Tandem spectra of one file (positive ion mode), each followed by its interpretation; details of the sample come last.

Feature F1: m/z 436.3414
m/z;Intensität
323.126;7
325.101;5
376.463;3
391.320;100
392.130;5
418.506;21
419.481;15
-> Tentative composition C26H46NO4+. tR 2073 s.
Fragment ions: 391.320 = C25H43O3+ (loss of CH3NO)

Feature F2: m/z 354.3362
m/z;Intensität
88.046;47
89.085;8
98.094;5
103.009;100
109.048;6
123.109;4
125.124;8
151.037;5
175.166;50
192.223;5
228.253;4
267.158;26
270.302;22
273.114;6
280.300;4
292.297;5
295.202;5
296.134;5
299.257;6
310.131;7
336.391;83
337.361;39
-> Tentative composition C22H44NO2+. This ion alone may not settle the call. tR 1968 s.

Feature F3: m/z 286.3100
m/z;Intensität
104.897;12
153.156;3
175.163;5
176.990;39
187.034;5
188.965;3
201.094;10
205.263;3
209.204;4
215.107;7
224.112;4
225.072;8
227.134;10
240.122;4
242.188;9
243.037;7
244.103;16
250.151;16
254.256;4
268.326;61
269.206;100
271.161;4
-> Tentative composition C18H40NO+. tR 1985 s.

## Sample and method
Source: Homo sapiens
Acquired on: LTQ Orbitrap Velos
Study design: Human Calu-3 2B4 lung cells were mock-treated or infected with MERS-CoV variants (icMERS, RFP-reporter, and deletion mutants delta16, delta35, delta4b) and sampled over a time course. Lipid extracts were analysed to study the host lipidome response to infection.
Sample: treatment: MERS-CoV delta4b mutant infection; material: Calu-3 2B4 cells; time: 0 hours; method: lipidomics, positive mode
Data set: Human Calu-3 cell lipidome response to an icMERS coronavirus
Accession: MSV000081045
